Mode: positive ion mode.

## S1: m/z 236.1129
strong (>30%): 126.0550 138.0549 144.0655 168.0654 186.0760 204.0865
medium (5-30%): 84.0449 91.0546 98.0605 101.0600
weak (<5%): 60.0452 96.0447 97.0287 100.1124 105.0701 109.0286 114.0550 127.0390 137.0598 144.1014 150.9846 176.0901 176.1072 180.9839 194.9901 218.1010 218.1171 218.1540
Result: Likely Methyl 2-acetamido-2-deoxy-glucopyranoside, COC1OC(CO)C(O)C(O)C1NC(C)=O or a close isomer (C9H17NO6, [M+H]+). Class: Organooxygen compounds. RT 57 s.
Peak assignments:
- 204.0865 C8H14NO5+ (CH4O lost)
- 186.0760 C8H12NO4+ (CH6O2 lost)
- 168.0654 C8H10NO3+ (CH8O3 lost)
- 144.0655 C6H10NO3+ (C3H8O3 lost)
- 138.0549 C7H8NO2+ (C2H10O4 lost)
- 137.0598 C8H9O2+ (CH9NO4 lost)
- 126.0550 C6H8NO2+
- 105.0701 C8H9+
- 101.0600 C5H9O2+
- 98.0605 C5H8NO+
- 91.0546 C7H7+
- 84.0449 C4H6NO+
- 60.0452 C2H6NO+

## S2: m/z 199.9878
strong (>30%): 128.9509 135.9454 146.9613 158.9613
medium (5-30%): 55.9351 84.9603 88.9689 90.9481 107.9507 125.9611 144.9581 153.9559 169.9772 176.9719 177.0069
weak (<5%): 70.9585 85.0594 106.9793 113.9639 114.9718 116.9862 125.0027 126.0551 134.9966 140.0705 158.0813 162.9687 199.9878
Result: Likely inorganic or metal-containing ion. RT 58 s.

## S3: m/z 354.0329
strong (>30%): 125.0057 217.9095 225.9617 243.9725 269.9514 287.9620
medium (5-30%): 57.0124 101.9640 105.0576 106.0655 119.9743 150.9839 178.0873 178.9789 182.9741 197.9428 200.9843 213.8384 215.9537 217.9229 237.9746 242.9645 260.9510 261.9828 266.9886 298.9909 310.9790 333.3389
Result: Likely inorganic or metal-containing ion. RT 61 s.

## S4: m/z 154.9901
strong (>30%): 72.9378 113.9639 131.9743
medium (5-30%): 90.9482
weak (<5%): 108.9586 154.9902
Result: Likely inorganic or metal-containing ion. RT 62 s.

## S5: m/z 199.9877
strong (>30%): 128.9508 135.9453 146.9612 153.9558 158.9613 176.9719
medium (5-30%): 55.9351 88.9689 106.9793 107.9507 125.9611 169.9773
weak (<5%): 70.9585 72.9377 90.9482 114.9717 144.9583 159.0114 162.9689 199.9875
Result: Likely inorganic or metal-containing ion. RT 64 s.

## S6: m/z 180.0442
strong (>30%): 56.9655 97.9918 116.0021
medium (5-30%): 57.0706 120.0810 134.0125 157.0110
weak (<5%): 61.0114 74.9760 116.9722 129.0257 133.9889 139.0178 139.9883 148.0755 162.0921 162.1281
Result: Probably not a sample metabolite as such: calcium adduct ion, CaC6H10N3O+. RT 64 s.

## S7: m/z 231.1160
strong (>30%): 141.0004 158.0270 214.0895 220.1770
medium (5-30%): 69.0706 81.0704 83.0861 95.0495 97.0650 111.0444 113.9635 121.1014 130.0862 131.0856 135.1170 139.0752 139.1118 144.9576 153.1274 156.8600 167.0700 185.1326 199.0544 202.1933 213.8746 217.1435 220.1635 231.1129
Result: Tentative composition C10H19N2O2S+. RT 65 s.
Peak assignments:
- 214.0895 C10H16NO2S+ (NH3 lost)
- 158.0270 C6H8NO2S+ (C4H11N lost)
- 153.1274 C10H17O+ (H2N2OS lost)
- 139.1118 C9H15O+ (CH4N2OS lost)
- 139.0752 C8H11O2+ (C2H8N2S lost)
- 135.1170 C10H15+ (H4N2O2S lost)
- 131.0856 C10H11+
- 130.0862 C6H12NO2+
- 121.1014 C9H13+
- 111.0444 C6H7O2+
- 97.0650 C6H9O+
- 95.0495 C6H7O+
- 83.0861 C6H11+
- 81.0704 C6H9+
- 69.0706 C5H9+

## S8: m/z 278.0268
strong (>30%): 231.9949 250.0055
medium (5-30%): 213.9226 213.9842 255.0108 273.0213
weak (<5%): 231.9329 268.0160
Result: Likely metal adduct ion. RT 65 s.

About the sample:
Species named by the depositors: Synechococcus and Environmental
Instrument: Q-Exactive HF
Preparation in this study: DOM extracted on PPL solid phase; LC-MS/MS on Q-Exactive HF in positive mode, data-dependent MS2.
Study design: An interlaboratory comparison of dissolved organic matter (DOM) samples analysed by LC-MS/MS in one lab. Samples include environmental and Synechococcus-derived DOM extracts, with dilution or mixing series, plus blanks and a QC mix.
Method: Q-Exactive HF, positive mode, MS2
Project: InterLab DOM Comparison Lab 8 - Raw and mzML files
